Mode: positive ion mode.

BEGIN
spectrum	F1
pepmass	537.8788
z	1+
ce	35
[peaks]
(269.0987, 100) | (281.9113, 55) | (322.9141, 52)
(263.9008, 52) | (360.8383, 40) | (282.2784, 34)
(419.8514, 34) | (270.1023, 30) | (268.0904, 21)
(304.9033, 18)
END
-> Reads as inorganic or metal-containing ion. A better scan would help confirm this. (p = 0.78). tR 0.0 min.

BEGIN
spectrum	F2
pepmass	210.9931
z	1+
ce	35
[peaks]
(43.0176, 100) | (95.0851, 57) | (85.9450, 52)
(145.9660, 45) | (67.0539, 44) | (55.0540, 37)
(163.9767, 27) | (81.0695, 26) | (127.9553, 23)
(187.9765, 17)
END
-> Formula: undetermined. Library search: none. tR 0.1 min.

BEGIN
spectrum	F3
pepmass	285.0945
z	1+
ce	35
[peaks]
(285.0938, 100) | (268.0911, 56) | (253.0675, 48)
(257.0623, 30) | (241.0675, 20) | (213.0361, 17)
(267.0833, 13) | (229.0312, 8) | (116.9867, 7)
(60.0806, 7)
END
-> Losses from the precursor: H2O to 267.0833, C2H4 to 257.0623, CH4O to 253.0675, C4H8 to 229.0312. Small ions: 60.0806 C3H10N+. Formula: undetermined. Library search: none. tR 0.1 min.

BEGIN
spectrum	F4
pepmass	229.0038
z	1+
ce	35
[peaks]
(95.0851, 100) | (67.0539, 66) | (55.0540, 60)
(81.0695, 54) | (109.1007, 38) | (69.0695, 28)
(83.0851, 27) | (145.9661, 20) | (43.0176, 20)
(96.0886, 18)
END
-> Formula: undetermined. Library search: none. tR 0.1 min.

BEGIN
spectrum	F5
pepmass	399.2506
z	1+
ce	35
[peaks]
(199.0727, 100) = C6H16O5P+ | (57.0696, 77) = C4H9+ | (55.0540, 43) = C4H7+
(83.0852, 37) = C6H11+ | (299.1619, 30) | (98.9838, 19) = H4O4P+
(101.0958, 17) = C6H13O+ | (143.0101, 14) = C2H8O5P+ | (253.1045, 8)
(59.0489, 7) = C3H7O+
END
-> Tentatively Tri(butoxyethyl)phosphate, CCCCOCCOP(=O)(OCCOCCCC)OCCOCCCC (C18H39O7P, [M+H]+). Likely class: Organic phosphoric acids and derivatives. (p = 0.54). tR 0.1 min.
Possible structures for C18H39O7P [M+H]+ (probability): Tri(butoxyethyl)phosphate, CCCCOCCOP(=O)(OCCOCCCC)OCCOCCCC, p=54%; not listed, p=46%

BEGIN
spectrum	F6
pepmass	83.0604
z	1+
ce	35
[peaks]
(42.0336, 100) = C2H4N+ | (83.0600, 37) = C4H7N2+ precursor | (56.0492, 9) = C3H6N+
END
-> Ion formula C4H7N2+; adduct and structure open. (p = 0.99). tR 0.1 min.

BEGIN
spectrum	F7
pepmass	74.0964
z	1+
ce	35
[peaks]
(74.0961, 100) = C4H12N+ precursor | (46.0649, 20) = C2H8N+ | (44.0494, 3) = C2H6N+
(58.0648, 2) = C3H8N+ | (47.9550, 2) | (62.1228, 2)
(42.2099, 2) | (41.8112, 2) | (59.3227, 2)
(45.6571, 2)
END
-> Ion formula C4H12N+; adduct and structure open. Likely class: Organonitrogen compounds. May be an in-source fragment. (p = 1.00). tR 0.1 min.

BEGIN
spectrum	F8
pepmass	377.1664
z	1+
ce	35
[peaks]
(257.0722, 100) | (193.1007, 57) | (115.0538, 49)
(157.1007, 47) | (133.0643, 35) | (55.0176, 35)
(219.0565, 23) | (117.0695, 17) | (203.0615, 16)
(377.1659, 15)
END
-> Best ion formula, uncertain: C24H26O2P+. tR 0.1 min.

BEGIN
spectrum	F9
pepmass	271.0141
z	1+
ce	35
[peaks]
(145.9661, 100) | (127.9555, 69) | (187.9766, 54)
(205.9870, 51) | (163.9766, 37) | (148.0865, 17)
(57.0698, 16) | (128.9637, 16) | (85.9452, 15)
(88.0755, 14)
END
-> Reads as inorganic or metal-containing ion. (p = 0.80). tR 0.1 min.

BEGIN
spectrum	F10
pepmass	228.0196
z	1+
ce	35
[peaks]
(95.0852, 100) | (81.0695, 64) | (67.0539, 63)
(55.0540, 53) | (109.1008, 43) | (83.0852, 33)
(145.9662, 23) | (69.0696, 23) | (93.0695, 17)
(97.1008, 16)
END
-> Formula: undetermined. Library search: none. The spectrum may be mixed. tR 0.1 min.

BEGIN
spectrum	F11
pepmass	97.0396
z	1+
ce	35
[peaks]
(97.0392, 100) = C4H5N2O+ precursor | (69.0444, 82) = C3H5N2+ | (42.0336, 55) = C2H4N+
(43.0176, 36) = C2H3O+ | (70.0648, 23) | (56.0492, 15)
(82.0522, 15) | (41.0384, 12) = C3H5+ | (55.0540, 6)
(79.0539, 5)
END
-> Likely formula C4H4N2O ([M+H]+, ion C4H5N2O+). (p = 0.90) The spectrum may be mixed. tR 0.1 min.
Possible structures for C4H4N2O [M+H]+ (probability): 1H-imidazole-5-carbaldehyde, O=Cc1cnc[nH]1, p=9%; Pyrimidone, Oc1ncccn1, p=3%; not listed, p=88%

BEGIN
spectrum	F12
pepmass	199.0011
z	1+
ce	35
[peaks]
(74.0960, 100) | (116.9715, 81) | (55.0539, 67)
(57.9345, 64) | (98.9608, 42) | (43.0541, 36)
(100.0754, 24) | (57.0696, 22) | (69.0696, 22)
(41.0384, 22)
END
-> Likely nickel adduct ion: NiC6H9N2O2+. (p = 0.73). tR 0.1 min.

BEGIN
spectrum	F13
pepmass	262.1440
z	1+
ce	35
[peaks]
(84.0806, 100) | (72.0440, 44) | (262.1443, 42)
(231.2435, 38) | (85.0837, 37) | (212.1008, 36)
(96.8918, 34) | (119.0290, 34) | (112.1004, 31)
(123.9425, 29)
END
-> Best ion formula, uncertain: C15H20NO3+. A better scan would help confirm this. Much of the strong signal is not assigned to this ion. tR 0.2 min.

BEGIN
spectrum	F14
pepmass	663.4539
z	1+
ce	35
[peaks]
(495.2652, 100) = C30H40O4P+ | (439.2028, 82) = C26H32O4P+ | (383.1403, 81) = C22H24O4P+
(327.0778, 63) = C18H16O4P+ | (607.3901, 32) = C38H56O4P+ | (551.3277, 30) = C34H48O4P+
(663.4527, 22) = C42H64O4P+ precursor | (251.0464, 6) = C12H12O4P+
END
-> Likely Tris(2,4-di-tert-butylphenyl)phosphate, CC(C)(C)c1ccc(OP(=O)(Oc2ccc(C(C)(C)C)cc2C(C)(C)C)Oc2ccc(C(C)(C)C)cc2C(C)(C)C)c(C(C)(C)C)c1 or a close isomer (C42H63O4P, [M+H]+). Likely class: Organic phosphoric acids and derivatives. (p = 0.79). tR 0.3 min.
Possible structures for C42H63O4P [M+H]+ (probability): Tris(2,4-di-tert-butylphenyl)phosphate, CC(C)(C)c1ccc(OP(=O)(Oc2ccc(C(C)(C)C)cc2C(C)(C)C)Oc2ccc(C(C)(C)C)cc2C(C)(C)C)c(C(C)(C)C)c1, p=31%; tris(3,5-ditert-butylphenyl) phosphate, CC(C)(C)c1cc(OP(=O)(Oc2cc(C(C)(C)C)cc(C(C)(C)C)c2)Oc2cc(C(C)(C)C)cc(C(C)(C)C)c2)cc(C(C)(C)C)c1, p=5%; tris[2-(2,4,4-trimethylpentan-2-yl)phenyl] phosphate, CC(C)(C)CC(C)(C)c1ccccc1OP(=O)(Oc1ccccc1C(C)(C)CC(C)(C)C)Oc1ccccc1C(C)(C)CC(C)(C)C, p=5%; not listed, p=59%

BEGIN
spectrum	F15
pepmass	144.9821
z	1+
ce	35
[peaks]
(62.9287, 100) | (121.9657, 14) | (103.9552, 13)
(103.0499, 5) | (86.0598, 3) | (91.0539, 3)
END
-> Reads as inorganic or metal-containing ion. (p = 0.80). tR 0.4 min.

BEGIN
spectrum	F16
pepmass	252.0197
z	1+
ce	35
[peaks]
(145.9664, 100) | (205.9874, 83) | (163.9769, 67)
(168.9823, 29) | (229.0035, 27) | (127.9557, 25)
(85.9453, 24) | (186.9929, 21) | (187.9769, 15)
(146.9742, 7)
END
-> Reads as inorganic or metal-containing ion. (p = 0.80). tR 0.4 min.

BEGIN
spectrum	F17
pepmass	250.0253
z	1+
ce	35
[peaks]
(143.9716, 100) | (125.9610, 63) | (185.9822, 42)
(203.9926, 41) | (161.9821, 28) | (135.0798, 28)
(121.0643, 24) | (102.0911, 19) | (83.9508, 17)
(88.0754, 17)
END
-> Reads as inorganic or metal-containing ion. (p = 0.80). tR 0.5 min.

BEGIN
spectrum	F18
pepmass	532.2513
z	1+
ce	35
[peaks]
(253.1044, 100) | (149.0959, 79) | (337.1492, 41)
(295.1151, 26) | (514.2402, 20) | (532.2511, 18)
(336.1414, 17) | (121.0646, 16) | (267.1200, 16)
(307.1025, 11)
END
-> Tentative formulas, best first: C26H39NNaO9+ 0.78. The first would be C26H39NO9 as [M+Na]+. If C26H39NNaO9+: peaks explained: 514.2402 C26H37NNaO8+, 337.1492 C14H25O9+, 336.1414 C15H23NNaO6+, 295.1151 C13H20NaO6+, 267.1200 C12H20NaO5+, 253.1044 C11H18NaO5+, 149.0959 C10H13O+, 121.0646 C8H9O+. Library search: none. tR 0.6 min.

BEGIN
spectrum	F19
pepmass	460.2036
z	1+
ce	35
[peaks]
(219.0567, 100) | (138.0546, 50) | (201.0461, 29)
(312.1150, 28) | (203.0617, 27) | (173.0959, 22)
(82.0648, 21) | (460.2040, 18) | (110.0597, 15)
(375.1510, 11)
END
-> Small ions: 138.0546 C7H8NO2+, 110.0597 C6H8NO+, 82.0648 C5H8N+. Formula: undetermined. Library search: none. tR 0.7 min.

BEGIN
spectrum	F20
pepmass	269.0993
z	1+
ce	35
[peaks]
(269.0992, 100) = C17H17OS+ precursor | (241.0680, 41) = C15H13OS+ | (213.0365, 25) = C13H9OS+
(104.9919, 10) | (185.0416, 8) = C12H9S+ | (240.0603, 7) = C15H12OS+•
(137.0051, 7) = C7H5OS+ | (225.0366, 6) = C14H9OS+ | (105.0333, 4) = C7H5O+
(60.0442, 4)
END
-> Likely 2,4-Diethyl-thioxanthen-9-one, CCc1cc(CC)c2sc3ccccc3c(=O)c2c1 or a close isomer (C17H16OS, [M+H]+). Likely class: Benzothiophenes. (p = 0.90). tR 0.7 min.
Possible structures for C17H16OS [M+H]+ (probability): 2,4-Diethyl-thioxanthen-9-one, CCc1cc(CC)c2sc3ccccc3c(=O)c2c1, p=44%; not listed, p=56%

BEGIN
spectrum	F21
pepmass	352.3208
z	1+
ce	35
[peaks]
(95.0851, 100) = C7H11+ | (89.0594, 83) | (81.0695, 80) = C6H9+
(57.0696, 62) = C4H9+ | (109.1007, 55) = C8H13+ | (67.0539, 54) = C5H7+
(83.0853, 38) = C6H11+ | (55.0541, 30) = C4H7+ | (133.0854, 30)
(69.0696, 26) = C5H9+
END
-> Likely formula C22H38O2 ([M+NH4]+, ion C22H42NO2+). (p = 0.70). tR 0.7 min.

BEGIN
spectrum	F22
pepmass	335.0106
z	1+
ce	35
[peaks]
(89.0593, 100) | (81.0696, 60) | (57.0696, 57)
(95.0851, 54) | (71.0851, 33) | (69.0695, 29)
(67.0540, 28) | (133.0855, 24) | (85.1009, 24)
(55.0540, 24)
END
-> Small ions: 133.0855 C6H13O3+, 95.0851 C7H11+, 89.0593 C4H9O2+, 85.1009 C6H13+, 81.0696 C6H9+, 71.0851 C5H11+, 69.0695 C5H9+, 67.0540 C5H7+, 57.0696 C4H9+, 55.0540 C4H7+. Often a marker: 133.0855 (polyethylene glycol unit), 89.0593 (polyethylene glycol unit); isomers are possible. Formula: undetermined. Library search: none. tR 0.7 min.

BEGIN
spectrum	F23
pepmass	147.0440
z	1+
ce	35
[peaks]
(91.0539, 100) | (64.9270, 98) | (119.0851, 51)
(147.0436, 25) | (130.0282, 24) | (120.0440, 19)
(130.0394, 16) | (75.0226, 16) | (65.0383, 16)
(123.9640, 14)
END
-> Best ion formula, uncertain: C9H7O2+. The call may need more than this one scan. The spectrum may be mixed. tR 0.7 min.

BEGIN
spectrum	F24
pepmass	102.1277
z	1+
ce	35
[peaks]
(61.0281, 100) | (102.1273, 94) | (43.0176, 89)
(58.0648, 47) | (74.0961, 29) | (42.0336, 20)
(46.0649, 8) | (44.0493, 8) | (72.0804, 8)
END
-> Ion formula C6H16N+; adduct and structure open. tR 0.8 min.

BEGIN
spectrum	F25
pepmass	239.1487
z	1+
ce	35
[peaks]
(45.0333, 100) = C2H5O+ | (89.0594, 47) = C4H9O2+ | (133.0854, 12) = C6H13O3+
(57.0697, 7) = C4H9+ | (43.0177, 7) = C2H3O+ | (150.0992, 6)
(59.9410, 5) | (79.0541, 4) = C6H7+ | (103.0942, 4)
(59.9827, 4)
END
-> Likely pentaethylene glycol, OCCOCCOCCOCCOCCO or a close isomer (C10H22O6, [M+H]+). (p = 0.79). tR 0.8 min.
Possible structures for C10H22O6 [M+H]+ (probability): pentaethylene glycol, OCCOCCOCCOCCOCCO, p=32%; not listed, p=68%

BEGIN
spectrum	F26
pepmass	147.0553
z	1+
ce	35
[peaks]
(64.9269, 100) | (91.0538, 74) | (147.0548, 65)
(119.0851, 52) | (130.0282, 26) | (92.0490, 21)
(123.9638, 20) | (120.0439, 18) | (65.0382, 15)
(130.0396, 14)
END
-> Likely formula C8H6N2O ([M+H]+, ion C8H7N2O+). The spectrum may be mixed. tR 0.8 min.

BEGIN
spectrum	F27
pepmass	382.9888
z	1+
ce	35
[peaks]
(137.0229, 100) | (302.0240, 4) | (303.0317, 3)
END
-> Tentative formulas, best first: C15H11O8S2+ 0.44; C9H12NaO13S+ 0.08. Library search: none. tR 0.8 min.

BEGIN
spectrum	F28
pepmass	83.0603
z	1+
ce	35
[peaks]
(42.0336, 100) = C2H4N+ | (83.0600, 27) = C4H7N2+ precursor | (56.0492, 6) = C3H6N+
END
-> Ion formula C4H7N2+; adduct and structure open. (p = 0.99). tR 0.8 min.

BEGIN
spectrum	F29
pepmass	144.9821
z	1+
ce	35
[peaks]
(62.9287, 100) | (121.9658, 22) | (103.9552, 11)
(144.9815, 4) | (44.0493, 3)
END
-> Reads as inorganic or metal-containing ion. (p = 0.80). tR 0.8 min.

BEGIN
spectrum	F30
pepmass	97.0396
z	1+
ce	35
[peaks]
(69.0444, 100) = C3H5N2+ | (97.0392, 92) = C4H5N2O+ precursor | (42.0336, 71) = C2H4N+
(70.0648, 31) | (43.0176, 26) = C2H3O+ | (56.0492, 21)
(41.0384, 15) = C3H5+ | (82.0522, 7) | (43.0541, 6)
(79.0537, 4)
END
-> Likely formula C4H4N2O ([M+H]+, ion C4H5N2O+). (p = 0.90) The spectrum may be mixed. tR 0.8 min.
Possible structures for C4H4N2O [M+H]+ (probability): 1H-imidazole-5-carbaldehyde, O=Cc1cnc[nH]1, p=9%; Pyrimidone, Oc1ncccn1, p=3%; not listed, p=88%

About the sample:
Source: Homo sapiens
Mass spectrometer: Thermo Orbitrap Fusion Lumos Tribrid
This injection: time: day 28 after CAR T infusion; clinical group: leukemia, short-term responder to CD19 CAR T therapy; treatment: CD19 CAR T cell therapy; method: HILIC positive; material: bone marrow serum; outcome: Short term responders
Project: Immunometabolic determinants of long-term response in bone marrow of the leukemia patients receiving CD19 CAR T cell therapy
